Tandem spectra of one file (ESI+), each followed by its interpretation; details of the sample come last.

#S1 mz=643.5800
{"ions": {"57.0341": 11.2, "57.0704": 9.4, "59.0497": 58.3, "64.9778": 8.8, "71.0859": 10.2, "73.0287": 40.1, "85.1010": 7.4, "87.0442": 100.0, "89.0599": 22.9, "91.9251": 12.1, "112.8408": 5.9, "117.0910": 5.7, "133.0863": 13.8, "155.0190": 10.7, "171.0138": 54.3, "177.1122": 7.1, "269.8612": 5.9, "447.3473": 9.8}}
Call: Small ions: 89.0599 C4H9O2+, 87.0442 C4H7O2+, 85.1010 C6H13+, 73.0287 C3H5O2+, 71.0859 C5H11+, 59.0497 C3H7O+, 57.0704 C4H9+, 57.0341 C3H5O+. Commonly read as 89.0599 (polyethylene glycol unit), though other structures fit. No formula scored well. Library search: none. Elutes at 6.3 min.

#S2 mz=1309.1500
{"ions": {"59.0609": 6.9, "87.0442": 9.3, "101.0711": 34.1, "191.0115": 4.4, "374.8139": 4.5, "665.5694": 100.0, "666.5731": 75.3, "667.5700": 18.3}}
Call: Small ions: 101.0711 C4H9N2O+, 87.0442 C4H7O2+, 59.0609 C2H7N2+. No formula scored well. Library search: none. Elutes at 6.1 min.

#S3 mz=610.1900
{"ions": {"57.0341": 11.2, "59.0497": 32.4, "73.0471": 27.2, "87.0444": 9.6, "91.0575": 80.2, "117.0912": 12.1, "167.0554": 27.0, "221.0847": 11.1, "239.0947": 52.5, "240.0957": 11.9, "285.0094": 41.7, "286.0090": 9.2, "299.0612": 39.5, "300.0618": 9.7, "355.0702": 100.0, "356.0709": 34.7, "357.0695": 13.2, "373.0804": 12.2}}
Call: Reads as siloxane background ion. Estimated probability 0.95. Elutes at 6.2 min.

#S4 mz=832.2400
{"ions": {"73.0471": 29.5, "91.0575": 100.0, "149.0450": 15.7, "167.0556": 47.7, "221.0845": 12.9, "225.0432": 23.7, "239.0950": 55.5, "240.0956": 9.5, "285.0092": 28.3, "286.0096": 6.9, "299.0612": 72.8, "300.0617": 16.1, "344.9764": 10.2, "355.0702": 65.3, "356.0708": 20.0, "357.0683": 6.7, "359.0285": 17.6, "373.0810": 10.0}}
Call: Reads as siloxane background ion. Estimated probability 0.95. Elutes at 6.1 min.

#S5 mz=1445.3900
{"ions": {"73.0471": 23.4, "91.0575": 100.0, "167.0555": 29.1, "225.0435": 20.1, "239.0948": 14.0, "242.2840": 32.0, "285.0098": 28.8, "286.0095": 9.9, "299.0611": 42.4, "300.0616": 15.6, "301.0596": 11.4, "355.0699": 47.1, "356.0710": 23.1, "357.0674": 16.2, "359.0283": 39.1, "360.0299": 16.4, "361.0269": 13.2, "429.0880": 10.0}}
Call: Reads as siloxane background ion. Estimated probability 0.95. Elutes at 6.2 min.

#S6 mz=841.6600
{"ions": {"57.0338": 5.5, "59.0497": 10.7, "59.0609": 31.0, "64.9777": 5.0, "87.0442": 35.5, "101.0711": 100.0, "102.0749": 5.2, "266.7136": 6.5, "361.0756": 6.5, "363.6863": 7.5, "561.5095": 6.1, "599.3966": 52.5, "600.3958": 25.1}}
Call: Small ions: 101.0711 C4H9N2O+, 87.0442 C4H7O2+, 59.0609 C2H7N2+, 59.0497 C3H7O+, 57.0338 C3H5O+. No formula scored well. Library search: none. Elutes at 6.1 min.

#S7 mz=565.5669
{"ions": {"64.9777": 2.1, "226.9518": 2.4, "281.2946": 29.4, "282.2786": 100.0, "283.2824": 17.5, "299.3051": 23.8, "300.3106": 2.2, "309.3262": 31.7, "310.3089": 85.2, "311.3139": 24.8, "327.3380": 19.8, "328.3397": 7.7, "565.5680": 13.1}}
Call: [M+H]+ of C36H72N2O2; probably N-[2-(hexadecanoylamino)ethyl]octadecanamide, CCCCCCCCCCCCCCCCCC(=O)NCCNC(=O)CCCCCCCCCCCCCCC or a near isomer. Estimated probability 0.73. Elutes at 6.1 min.
Annotated peaks: 281.2946 C18H37N2+ | 282.2786 C18H36NO+ | 299.3051 C18H39N2O+ | 309.3262 C20H41N2+ | 310.3089 C20H40NO+ | 327.3380 C20H43N2O+ | 565.5680 C36H73N2O2+ precursor
Ranked candidates for C36H72N2O2 [M+H]+: N-[2-(hexadecanoylamino)ethyl]octadecanamide, CCCCCCCCCCCCCCCCCC(=O)NCCNC(=O)CCCCCCCCCCCCCCC (0.73) | not listed (0.27)

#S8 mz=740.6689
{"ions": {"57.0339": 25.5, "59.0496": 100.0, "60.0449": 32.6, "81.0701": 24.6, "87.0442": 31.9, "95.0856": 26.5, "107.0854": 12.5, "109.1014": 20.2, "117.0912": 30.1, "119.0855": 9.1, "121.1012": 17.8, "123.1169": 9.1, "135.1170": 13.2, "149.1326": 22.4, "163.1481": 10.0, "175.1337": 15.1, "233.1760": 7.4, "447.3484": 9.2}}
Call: Small ions: 87.0442 C4H7O2+, 60.0449 C2H6NO+, 59.0496 C3H7O+, 57.0339 C3H5O+. Formula candidates: C45H90NO6+ (96% of fragment height). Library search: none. Elutes at 6.3 min.

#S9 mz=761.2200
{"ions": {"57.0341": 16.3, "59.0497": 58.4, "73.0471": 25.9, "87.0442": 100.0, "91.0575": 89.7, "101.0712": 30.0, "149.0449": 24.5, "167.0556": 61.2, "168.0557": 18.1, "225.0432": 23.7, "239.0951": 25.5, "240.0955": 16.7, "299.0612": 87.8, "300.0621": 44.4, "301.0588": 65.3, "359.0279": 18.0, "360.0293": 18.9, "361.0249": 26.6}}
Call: Small ions: 101.0712 C4H9N2O+, 87.0442 C4H7O2+, 59.0497 C3H7O+, 57.0341 C3H5O+. No formula scored well. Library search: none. Elutes at 6.2 min.

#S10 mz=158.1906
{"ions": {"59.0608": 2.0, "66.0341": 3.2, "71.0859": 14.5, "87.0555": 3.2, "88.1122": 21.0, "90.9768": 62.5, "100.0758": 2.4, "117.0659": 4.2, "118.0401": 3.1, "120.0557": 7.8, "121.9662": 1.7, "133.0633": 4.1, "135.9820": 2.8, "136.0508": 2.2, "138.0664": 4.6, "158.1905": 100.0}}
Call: Ion C10H24N+, likely [M+H]+ of C10H23N; structure open. Elutes at 6.1 min.

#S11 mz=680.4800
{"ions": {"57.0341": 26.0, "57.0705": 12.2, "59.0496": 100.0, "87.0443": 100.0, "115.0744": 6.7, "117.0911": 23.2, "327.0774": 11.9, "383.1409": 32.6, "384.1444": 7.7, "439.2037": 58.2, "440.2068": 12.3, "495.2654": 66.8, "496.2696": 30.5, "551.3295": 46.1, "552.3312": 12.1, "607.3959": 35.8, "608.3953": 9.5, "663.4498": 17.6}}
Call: Ion formula probably C42H67NO4P+. Estimated probability 0.54. Elutes at 6.1 min.
Annotated peaks: 57.0341 C3H5O+ | 57.0705 C4H9+ | 59.0496 C3H7O+ | 383.1409 C22H24O4P+ | 439.2037 C26H32O4P+ | 495.2654 C30H40O4P+ | 551.3295 C34H48O4P+ | 607.3959 C38H56O4P+ | 663.4498 C42H64O4P+
Ranked candidates for C42H63O4P [M+NH4]+: Tris(2,4-di-tert-butylphenyl)phosphate, CC(C)(C)c1ccc(OP(=O)(Oc2ccc(C(C)(C)C)cc2C(C)(C)C)Oc2ccc(C(C)(C)C)cc2C(C)(C)C)c(C(C)(C)C)c1 (0.24) | tris(3,5-ditert-butylphenyl) phosphate, CC(C)(C)c1cc(OP(=O)(Oc2cc(C(C)(C)C)cc(C(C)(C)C)c2)Oc2cc(C(C)(C)C)cc(C(C)(C)C)c2)cc(C(C)(C)C)c1 (0.07) | tris(2,5-ditert-butylphenyl) phosphate, CC(C)(C)c1ccc(C(C)(C)C)c(OP(=O)(Oc2cc(C(C)(C)C)ccc2C(C)(C)C)Oc2cc(C(C)(C)C)ccc2C(C)(C)C)c1 (0.04) | not listed (0.65)

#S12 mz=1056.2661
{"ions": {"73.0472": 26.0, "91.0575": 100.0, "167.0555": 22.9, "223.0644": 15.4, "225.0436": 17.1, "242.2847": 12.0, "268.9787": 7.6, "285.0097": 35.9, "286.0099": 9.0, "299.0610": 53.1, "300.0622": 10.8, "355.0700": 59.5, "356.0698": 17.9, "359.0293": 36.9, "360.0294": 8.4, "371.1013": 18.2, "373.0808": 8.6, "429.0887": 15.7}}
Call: Reads as siloxane background ion. Estimated probability 0.95. Elutes at 6.1 min.

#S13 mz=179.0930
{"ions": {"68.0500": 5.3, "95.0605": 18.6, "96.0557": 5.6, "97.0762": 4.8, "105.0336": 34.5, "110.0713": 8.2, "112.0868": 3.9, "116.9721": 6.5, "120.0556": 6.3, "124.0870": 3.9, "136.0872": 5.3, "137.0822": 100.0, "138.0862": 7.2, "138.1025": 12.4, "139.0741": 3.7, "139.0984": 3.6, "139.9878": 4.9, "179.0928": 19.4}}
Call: Ion C8H11N4O+, likely [M+H]+ of C8H10N4O; structure open. Estimated probability 0.81. Elutes at 6.2 min.
Annotated peaks: 68.0500 C4H6N+ | 95.0605 C5H7N2+ | 96.0557 C4H6N3+ | 97.0762 C5H9N2+ | 110.0713 C5H8N3+ | 120.0556 C6H6N3+ | 136.0872 C7H10N3+ | 137.0822 C6H9N4+ | 179.0928 C8H11N4O+ precursor

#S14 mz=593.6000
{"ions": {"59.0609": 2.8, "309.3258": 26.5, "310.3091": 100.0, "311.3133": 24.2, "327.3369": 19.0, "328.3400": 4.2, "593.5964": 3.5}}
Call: Tentatively CCCCCCCCCCCCCCCCCC(=O)NCCNC(=O)CCCCCCCCCCCCCCCCC or a related isomer (C38H76N2O2, [M+H]+). Class: Fatty Acyls. Estimated probability 0.52. Elutes at 6.1 min.
Annotated peaks: 309.3258 C20H41N2+ | 310.3091 C20H40NO+ | 327.3369 C20H43N2O+ | 593.5964 C38H77N2O2+ precursor
Ranked candidates for C38H76N2O2 [M+H]+: CCCCCCCCCCCCCCCCCC(=O)NCCNC(=O)CCCCCCCCCCCCCCCCC (0.44) | not listed (0.56)

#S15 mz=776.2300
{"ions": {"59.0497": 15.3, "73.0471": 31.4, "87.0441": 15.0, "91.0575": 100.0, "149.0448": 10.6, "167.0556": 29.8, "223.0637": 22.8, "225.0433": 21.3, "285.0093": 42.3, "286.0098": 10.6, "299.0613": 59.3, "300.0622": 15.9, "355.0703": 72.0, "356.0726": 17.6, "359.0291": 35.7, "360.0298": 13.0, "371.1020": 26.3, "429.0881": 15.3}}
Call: Reads as siloxane background ion. Estimated probability 0.95. Elutes at 6.1 min.

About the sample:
Acquired on: Q Exactive
Sample metadata: run type: blank; method: Q Exactive, Vanquish, DDA, positive mode
Dataset: cyclic peptide 94NPD2 - positive mode
MassIVE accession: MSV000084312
